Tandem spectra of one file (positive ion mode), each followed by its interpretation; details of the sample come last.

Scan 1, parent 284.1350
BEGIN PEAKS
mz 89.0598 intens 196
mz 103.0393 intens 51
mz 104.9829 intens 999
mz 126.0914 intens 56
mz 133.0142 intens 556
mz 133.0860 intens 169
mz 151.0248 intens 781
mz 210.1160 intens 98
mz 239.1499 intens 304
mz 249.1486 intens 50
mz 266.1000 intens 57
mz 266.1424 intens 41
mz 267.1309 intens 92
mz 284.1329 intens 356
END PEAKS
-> Small ions: 133.0860 C6H13O3+, 126.0914 C7H12NO+, 103.0393 C4H7O3+, 89.0598 C4H9O2+. No confident formula. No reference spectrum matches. Observed at 2.1 min.

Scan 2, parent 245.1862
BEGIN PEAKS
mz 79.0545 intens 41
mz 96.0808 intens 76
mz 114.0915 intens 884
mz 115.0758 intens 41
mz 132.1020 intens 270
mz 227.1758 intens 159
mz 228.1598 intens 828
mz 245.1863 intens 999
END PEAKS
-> [M+H]+ of C12H24N2O3, probably N-(6-aminohexanoyl)-6-aminohexanoic acid, NCCCCCC(=O)NCCCCCC(=O)O. Observed at 2.2 min.
Ranked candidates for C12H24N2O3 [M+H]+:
- N-(6-aminohexanoyl)-6-aminohexanoic acid, NCCCCCC(=O)NCCCCCC(=O)O: 73%
- not listed: 27%
Peak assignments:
- 245.1863 C12H25N2O3+ precursor
- 228.1598 C12H22NO3+ loss of NH3
- 227.1758 C12H23N2O2+ loss of H2O
- 132.1020 C6H14NO2+ from *NCCCCCC(=O)O
- 115.0758 C6H11O2+ from *CCCCCC(=O)O
- 114.0915 C6H12NO+ from *C(=O)CCCCCN
- 96.0808 C6H10N+ loss of C6H15NO3
- 79.0545 C6H7+ loss of C6H18N2O3

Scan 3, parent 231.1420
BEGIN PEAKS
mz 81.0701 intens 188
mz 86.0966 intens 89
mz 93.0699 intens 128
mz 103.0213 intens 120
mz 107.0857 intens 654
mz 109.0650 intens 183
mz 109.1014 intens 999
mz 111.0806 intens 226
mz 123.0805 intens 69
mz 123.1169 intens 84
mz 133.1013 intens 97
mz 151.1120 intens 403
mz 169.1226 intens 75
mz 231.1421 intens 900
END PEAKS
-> Tentative composition C12H23O2S+. This scan alone may not settle the call. Observed at 2.1 min.
Peak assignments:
- 231.1421 C12H23O2S+ precursor
- 169.1226 C10H17O2+ loss of C2H6S
- 151.1120 C10H15O+ loss of C2H8OS
- 133.1013 C10H13+ loss of C2H10O2S
- 123.1169 C9H15+ loss of C3H8O2S
- 123.0805 C8H11O+ loss of C4H12OS
- 111.0806 C7H11O+ loss of C5H12OS
- 109.1014 C8H13+ loss of C4H10O2S
- 109.0650 C7H9O+ loss of C5H14OS
- 107.0857 C8H11+ loss of C4H12O2S
- 103.0213 C4H7OS+ loss of C8H16O
- 93.0699 C7H9+ loss of C5H14O2S
- 81.0701 C6H9+ loss of C6H14O2S

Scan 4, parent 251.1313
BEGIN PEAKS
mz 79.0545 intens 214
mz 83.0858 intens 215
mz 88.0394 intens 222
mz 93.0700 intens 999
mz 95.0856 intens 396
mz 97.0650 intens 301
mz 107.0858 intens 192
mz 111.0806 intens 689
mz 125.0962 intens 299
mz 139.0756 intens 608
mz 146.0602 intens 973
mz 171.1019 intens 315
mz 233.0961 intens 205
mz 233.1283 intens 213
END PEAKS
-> Small ions: 107.0858 C8H11+, 95.0856 C7H11+, 93.0700 C7H9+, 83.0858 C6H11+, 79.0545 C6H7+. No confident formula. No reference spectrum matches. Observed at 2.2 min.

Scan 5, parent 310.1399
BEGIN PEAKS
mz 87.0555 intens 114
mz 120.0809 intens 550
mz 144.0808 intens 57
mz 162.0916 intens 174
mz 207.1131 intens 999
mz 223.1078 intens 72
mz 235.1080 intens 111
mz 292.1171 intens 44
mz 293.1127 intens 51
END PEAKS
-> Likely Ser-Phe-Gly, NC(CO)C(=O)NC(Cc1ccccc1)C(=O)NCC(=O)O or a close isomer (C14H19N3O5, [M+H]+). Observed at 2.2 min.
Ranked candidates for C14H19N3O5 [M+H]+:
- Ser-Phe-Gly, NC(CO)C(=O)NC(Cc1ccccc1)C(=O)NCC(=O)O: 72%
- not listed: 28%
Peak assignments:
- 293.1127 C14H17N2O5+ loss of NH3
- 235.1080 C12H15N2O3+ loss of C2H5NO2
- 223.1078 C11H15N2O3+ loss of C3H5NO2
- 207.1131 C11H15N2O2+ loss of C3H5NO3
- 162.0916 C10H12NO+ loss of C4H8N2O4
- 144.0808 C10H10N+ loss of C4H10N2O5
- 120.0809 C8H10N+ loss of C6H10N2O5
- 87.0555 C3H7N2O+

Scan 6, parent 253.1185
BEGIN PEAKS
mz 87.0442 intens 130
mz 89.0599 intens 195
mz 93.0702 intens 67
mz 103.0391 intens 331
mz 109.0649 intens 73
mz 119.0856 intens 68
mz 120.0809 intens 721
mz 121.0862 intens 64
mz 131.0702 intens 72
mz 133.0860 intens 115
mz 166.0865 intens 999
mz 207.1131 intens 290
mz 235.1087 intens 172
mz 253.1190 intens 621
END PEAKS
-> Likely Ser-phe, NC(CO)C(=O)NC(Cc1ccccc1)C(=O)O or a close isomer (C12H16N2O4, [M+H]+). This scan alone may not settle the call. Observed at 2.3 min.
Ranked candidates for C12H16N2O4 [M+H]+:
- Ser-phe, NC(CO)C(=O)NC(Cc1ccccc1)C(=O)O: 45%
- 2,5-diamino-4-hydroxy-3-oxo-6-phenylhexanoic acid, NC(C(=O)O)C(=O)C(O)C(N)Cc1ccccc1: 5%
- not listed: 50%
Peak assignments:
- 253.1190 C12H17N2O4+ precursor
- 235.1087 C12H15N2O3+ loss of H2O
- 207.1131 C11H15N2O2+ loss of CH2O2
- 166.0865 C9H12NO2+ loss of C3H5NO2
- 133.0860 C6H13O3+ loss of C6H4N2O
- 131.0702 C6H11O3+ loss of C6H6N2O
- 120.0809 C8H10N+ loss of C4H7NO4
- 119.0856 C9H11+ loss of C3H6N2O4
- 109.0649 C7H9O+ loss of C5H8N2O3
- 103.0391 C4H7O3+ loss of C8H10N2O
- 93.0702 C7H9+ loss of C5H8N2O4
- 89.0599 C4H9O2+ loss of C8H8N2O2
- 87.0442 C4H7O2+ loss of C8H10N2O2

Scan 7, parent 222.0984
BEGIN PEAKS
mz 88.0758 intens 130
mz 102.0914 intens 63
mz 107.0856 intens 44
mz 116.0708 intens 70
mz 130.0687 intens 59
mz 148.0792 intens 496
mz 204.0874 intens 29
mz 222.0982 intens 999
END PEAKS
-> Tentative composition C9H20NOS2+. The call may need more than this one scan. Observed at 2.2 min.
Ranked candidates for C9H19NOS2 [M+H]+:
- CC(O)CN1CC(C)SSC(C)C1 (in silico): 11%
- not listed: 89%
Peak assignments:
- 222.0982 C9H20NOS2+ precursor
- 204.0874 C9H18NS2+ loss of H2O
- 148.0792 C6H14NOS+ loss of C3H6S
- 130.0687 C6H12NS+ loss of C3H8OS
- 107.0856 C8H11+ loss of CH9NOS2
- 102.0914 C5H12NO+ loss of C4H8S2
- 88.0758 C4H10NO+ loss of C5H10S2

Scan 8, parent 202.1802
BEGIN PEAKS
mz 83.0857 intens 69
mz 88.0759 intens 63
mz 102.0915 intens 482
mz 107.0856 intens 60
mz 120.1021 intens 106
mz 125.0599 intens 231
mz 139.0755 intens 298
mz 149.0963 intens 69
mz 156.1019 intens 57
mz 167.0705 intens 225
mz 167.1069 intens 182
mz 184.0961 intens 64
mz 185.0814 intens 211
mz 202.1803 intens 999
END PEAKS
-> The ion is C11H24NO2+. Observed at 2.2 min.

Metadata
Source given for the study: environmental samples
Acquired on: Q Exactive
Study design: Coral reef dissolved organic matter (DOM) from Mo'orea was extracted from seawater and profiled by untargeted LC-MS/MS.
Method: Q Exactive LC-MS/MS, PPL extract
Material: seawater DOM (PPL extract)
Setting: coral reef, Mo'orea
Dataset: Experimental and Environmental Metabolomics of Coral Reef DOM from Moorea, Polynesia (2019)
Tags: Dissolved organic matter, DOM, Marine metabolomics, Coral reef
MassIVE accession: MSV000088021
